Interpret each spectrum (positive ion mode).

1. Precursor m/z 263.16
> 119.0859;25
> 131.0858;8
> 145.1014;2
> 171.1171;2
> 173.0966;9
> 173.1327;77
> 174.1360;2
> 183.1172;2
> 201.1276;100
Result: Fragments with one fitting formula: 119.0859 C9H11+. Eluted at 34.7 min.

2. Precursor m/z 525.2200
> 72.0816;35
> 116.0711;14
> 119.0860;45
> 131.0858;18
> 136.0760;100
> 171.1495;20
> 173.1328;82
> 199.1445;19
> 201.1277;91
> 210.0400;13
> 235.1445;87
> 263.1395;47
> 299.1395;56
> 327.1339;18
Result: Fragments with one fitting formula: 173.1328 C13H17+, 131.0858 C10H11+, 119.0860 C9H11+, 116.0711 C5H10NO2+, 72.0816 C4H10N+. Eluted at 34.7 min.

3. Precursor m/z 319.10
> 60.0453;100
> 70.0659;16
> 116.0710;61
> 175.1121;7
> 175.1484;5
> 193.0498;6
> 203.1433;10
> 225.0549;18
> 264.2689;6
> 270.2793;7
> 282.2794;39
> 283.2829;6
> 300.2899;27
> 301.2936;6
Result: Fragments with one fitting formula: 116.0710 C5H10NO2+, 70.0659 C4H8N+, 60.0453 C2H6NO+. Commonly read as 70.0659 (proline immonium), though other structures fit. Eluted at 34.7 min.

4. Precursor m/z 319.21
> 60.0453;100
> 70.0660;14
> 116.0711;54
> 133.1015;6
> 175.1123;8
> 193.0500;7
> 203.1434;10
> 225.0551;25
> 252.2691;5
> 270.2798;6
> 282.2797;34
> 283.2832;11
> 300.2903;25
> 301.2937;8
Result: Fragments with one fitting formula: 133.1015 C10H13+, 116.0711 C5H10NO2+, 70.0660 C4H8N+, 60.0453 C2H6NO+. Eluted at 34.8 min.

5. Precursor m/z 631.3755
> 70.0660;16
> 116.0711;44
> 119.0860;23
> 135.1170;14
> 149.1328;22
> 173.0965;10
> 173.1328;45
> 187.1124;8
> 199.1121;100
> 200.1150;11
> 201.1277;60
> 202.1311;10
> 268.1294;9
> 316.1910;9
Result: Fragments with one fitting formula: 173.1328 C13H17+, 119.0860 C9H11+, 116.0711 C5H10NO2+, 70.0660 C4H8N+. Commonly read as 70.0660 (proline immonium), though other structures fit. Eluted at 34.7 min.

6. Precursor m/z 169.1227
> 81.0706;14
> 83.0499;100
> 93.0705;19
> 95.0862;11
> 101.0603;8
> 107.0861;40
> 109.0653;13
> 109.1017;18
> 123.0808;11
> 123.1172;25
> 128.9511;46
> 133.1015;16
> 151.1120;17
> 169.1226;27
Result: Fragments with one fitting formula: 123.1172 C9H15+, 123.0808 C8H11O+, 109.1017 C8H13+, 109.0653 C7H9O+, 107.0861 C8H11+, 101.0603 C5H9O2+, 95.0862 C7H11+, 93.0705 C7H9+, 83.0499 C5H7O+, 81.0706 C6H9+. Eluted at 34.8 min.

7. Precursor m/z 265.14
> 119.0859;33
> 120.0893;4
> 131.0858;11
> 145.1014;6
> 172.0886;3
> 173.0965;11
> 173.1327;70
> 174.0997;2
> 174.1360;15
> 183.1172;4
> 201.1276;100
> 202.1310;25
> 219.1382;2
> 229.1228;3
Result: Unassigned. Eluted at 34.6 min.

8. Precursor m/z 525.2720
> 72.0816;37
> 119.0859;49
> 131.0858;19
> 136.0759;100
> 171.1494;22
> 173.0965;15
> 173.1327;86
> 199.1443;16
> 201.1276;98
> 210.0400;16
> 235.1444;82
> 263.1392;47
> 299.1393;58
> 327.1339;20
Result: Fragments with one fitting formula: 173.1327 C13H17+, 131.0858 C10H11+, 119.0859 C9H11+, 72.0816 C4H10N+. Eluted at 34.6 min.

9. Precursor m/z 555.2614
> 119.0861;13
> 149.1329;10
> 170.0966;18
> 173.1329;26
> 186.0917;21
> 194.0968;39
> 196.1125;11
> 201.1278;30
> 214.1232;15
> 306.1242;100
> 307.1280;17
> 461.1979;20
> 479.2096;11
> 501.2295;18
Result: Fragments with one fitting formula: 173.1329 C13H17+, 170.0966 C12H12N+, 119.0861 C9H11+. Eluted at 34.7 min.

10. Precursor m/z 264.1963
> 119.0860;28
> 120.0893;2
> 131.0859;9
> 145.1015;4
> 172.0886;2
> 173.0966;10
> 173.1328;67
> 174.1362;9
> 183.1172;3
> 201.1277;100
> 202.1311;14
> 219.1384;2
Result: Fragments with one fitting formula: 173.1328 C13H17+, 131.0859 C10H11+, 119.0860 C9H11+. Eluted at 34.8 min.

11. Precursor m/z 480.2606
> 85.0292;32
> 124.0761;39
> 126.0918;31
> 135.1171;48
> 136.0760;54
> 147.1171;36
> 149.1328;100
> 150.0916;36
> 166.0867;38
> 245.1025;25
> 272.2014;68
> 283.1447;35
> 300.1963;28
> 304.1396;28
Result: Fragments with one fitting formula: 147.1171 C11H15+, 126.0918 C7H12NO+, 124.0761 C7H10NO+, 85.0292 C4H5O2+. Eluted at 34.8 min.

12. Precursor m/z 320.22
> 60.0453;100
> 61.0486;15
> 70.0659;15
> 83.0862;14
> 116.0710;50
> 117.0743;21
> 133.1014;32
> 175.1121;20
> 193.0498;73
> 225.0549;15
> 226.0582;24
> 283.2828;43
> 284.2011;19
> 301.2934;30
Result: Fragments with one fitting formula: 116.0710 C5H10NO2+, 83.0862 C6H11+, 70.0659 C4H8N+, 60.0453 C2H6NO+. Commonly read as 70.0659 (proline immonium), though other structures fit. Eluted at 34.7 min.

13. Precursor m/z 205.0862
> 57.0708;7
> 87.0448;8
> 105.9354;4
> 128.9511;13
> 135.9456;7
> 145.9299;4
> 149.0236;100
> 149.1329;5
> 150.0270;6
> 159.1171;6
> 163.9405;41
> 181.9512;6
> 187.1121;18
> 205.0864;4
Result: Fragments with one fitting formula: 87.0448 C4H7O2+, 57.0708 C4H9+. Eluted at 34.7 min.

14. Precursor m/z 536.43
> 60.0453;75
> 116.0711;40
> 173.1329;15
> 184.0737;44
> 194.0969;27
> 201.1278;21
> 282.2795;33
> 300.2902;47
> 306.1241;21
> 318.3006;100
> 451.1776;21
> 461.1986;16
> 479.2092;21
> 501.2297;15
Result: Fragments with one fitting formula: 173.1329 C13H17+, 116.0711 C5H10NO2+, 60.0453 C2H6NO+. Eluted at 34.6 min.

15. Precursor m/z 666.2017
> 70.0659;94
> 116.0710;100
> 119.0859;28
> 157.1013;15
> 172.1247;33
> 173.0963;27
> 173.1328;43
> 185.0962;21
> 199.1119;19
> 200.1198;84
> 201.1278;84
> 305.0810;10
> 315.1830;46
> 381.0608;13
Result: Fragments with one fitting formula: 173.1328 C13H17+, 157.1013 C12H13+, 119.0859 C9H11+, 116.0710 C5H10NO2+, 70.0659 C4H8N+. Commonly read as 70.0659 (proline immonium), though other structures fit. Eluted at 34.6 min.

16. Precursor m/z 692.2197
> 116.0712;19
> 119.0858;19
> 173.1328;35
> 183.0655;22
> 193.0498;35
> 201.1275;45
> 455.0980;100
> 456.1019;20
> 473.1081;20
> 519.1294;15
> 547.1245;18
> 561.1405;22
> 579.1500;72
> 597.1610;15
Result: Fragments with one fitting formula: 173.1328 C13H17+, 119.0858 C9H11+, 116.0712 C5H10NO2+. Eluted at 34.7 min.

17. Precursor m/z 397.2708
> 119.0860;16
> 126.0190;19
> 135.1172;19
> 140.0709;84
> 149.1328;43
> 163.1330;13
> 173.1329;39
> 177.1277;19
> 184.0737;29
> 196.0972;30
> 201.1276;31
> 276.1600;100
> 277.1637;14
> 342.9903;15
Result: Fragments with one fitting formula: 173.1329 C13H17+, 163.1330 C8H19O3+, 126.0190 C5H4NO3+, 119.0860 C9H11+. Eluted at 34.8 min.

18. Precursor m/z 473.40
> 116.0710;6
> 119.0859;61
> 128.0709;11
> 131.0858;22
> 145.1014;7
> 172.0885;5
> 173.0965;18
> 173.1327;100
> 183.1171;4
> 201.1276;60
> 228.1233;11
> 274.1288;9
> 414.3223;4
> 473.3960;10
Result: Fragments with one fitting formula: 173.1327 C13H17+, 145.1014 C11H13+, 131.0858 C10H11+, 128.0709 C6H10NO2+, 119.0859 C9H11+, 116.0710 C5H10NO2+. Eluted at 34.7 min.

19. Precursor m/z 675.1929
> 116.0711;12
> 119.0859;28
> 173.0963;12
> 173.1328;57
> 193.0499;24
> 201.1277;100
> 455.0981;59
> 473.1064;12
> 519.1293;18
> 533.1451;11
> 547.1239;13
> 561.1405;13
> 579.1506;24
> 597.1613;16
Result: Fragments with one fitting formula: 173.1328 C13H17+, 119.0859 C9H11+, 116.0711 C5H10NO2+. Eluted at 34.6 min.

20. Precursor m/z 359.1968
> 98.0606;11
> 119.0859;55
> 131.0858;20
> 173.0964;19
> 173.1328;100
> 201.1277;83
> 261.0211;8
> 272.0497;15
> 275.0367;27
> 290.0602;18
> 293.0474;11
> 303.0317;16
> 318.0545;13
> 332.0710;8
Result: Fragments with one fitting formula: 173.1328 C13H17+, 131.0858 C10H11+, 119.0859 C9H11+, 98.0606 C5H8NO+. Eluted at 34.6 min.

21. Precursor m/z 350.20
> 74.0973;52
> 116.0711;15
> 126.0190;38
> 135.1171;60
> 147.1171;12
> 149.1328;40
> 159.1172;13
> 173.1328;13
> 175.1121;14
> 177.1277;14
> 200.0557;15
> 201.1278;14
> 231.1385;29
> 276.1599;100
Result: Fragments with one fitting formula: 173.1328 C13H17+, 159.1172 C12H15+, 147.1171 C11H15+, 126.0190 C5H4NO3+, 116.0711 C5H10NO2+, 74.0973 C4H12N+. Eluted at 34.7 min.

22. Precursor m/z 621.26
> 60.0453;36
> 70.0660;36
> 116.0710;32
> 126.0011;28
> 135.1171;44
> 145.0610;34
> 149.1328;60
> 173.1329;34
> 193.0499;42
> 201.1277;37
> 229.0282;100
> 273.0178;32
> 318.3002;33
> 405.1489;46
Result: Fragments with one fitting formula: 173.1329 C13H17+, 145.0610 C5H9N2O3+, 116.0710 C5H10NO2+, 70.0660 C4H8N+, 60.0453 C2H6NO+. Commonly read as 70.0660 (proline immonium), though other structures fit. Eluted at 34.6 min.

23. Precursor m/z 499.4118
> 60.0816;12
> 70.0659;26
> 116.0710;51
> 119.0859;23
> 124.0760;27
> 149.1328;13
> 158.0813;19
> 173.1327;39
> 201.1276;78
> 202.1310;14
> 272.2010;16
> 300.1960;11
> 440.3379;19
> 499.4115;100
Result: Fragments with one fitting formula: 173.1327 C13H17+, 124.0760 C7H10NO+, 119.0859 C9H11+, 116.0710 C5H10NO2+, 70.0659 C4H8N+, 60.0816 C3H10N+. Commonly read as 70.0659 (proline immonium), though other structures fit. Eluted at 34.7 min.

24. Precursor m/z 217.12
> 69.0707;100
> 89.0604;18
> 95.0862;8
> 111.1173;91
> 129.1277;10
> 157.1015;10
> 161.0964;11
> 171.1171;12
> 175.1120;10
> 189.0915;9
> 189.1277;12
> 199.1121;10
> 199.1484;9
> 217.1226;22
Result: Fragments with one fitting formula: 129.1277 C8H17O+, 111.1173 C8H15+, 95.0862 C7H11+, 89.0604 C4H9O2+, 69.0707 C5H9+. Commonly read as 89.0604 (polyethylene glycol unit), though other structures fit. Eluted at 34.6 min.

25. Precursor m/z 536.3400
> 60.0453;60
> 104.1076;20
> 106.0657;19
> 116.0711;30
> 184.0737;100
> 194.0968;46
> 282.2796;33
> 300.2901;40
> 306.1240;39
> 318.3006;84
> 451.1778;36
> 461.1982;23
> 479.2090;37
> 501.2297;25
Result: Fragments with one fitting formula: 116.0711 C5H10NO2+, 106.0657 C7H8N+, 104.1076 C5H14NO+, 60.0453 C2H6NO+. Commonly read as 104.1076 (choline), though other structures fit. Eluted at 34.7 min.

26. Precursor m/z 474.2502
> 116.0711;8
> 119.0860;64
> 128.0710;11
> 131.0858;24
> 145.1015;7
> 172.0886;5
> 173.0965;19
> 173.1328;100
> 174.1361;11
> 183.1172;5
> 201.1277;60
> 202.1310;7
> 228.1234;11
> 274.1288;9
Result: Fragments with one fitting formula: 173.1328 C13H17+, 145.1015 C11H13+, 131.0858 C10H11+, 128.0710 C6H10NO2+, 119.0860 C9H11+, 116.0711 C5H10NO2+. Eluted at 34.8 min.

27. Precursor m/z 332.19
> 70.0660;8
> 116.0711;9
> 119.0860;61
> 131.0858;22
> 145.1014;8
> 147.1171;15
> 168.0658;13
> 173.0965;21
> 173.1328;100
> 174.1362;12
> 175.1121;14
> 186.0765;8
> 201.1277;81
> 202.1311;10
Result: Fragments with one fitting formula: 173.1328 C13H17+, 147.1171 C11H15+, 145.1014 C11H13+, 131.0858 C10H11+, 119.0860 C9H11+, 116.0711 C5H10NO2+, 70.0660 C4H8N+. Eluted at 34.7 min.

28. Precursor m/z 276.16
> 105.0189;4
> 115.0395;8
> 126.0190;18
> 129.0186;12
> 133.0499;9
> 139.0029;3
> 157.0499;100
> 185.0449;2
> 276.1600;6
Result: Fragments with one fitting formula: 126.0190 C5H4NO3+, 115.0395 C5H7O3+. Eluted at 34.7 min.

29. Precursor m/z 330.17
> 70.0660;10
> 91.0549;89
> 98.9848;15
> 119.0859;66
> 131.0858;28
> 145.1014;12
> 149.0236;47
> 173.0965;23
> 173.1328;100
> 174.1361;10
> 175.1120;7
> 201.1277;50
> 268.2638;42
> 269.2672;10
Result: Fragments with one fitting formula: 173.1328 C13H17+, 145.1014 C11H13+, 131.0858 C10H11+, 119.0859 C9H11+, 91.0549 C7H7+, 70.0660 C4H8N+. Commonly read as 91.0549 (benzyl or tropylium), though other structures fit. Eluted at 34.7 min.

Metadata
Organism or sample type: Aspergillus aculeatus
Mass spectrometer: Q Exactive
Study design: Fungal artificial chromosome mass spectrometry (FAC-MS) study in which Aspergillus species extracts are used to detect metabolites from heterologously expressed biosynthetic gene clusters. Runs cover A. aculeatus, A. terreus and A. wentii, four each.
Dataset: FAC-MS A terreus
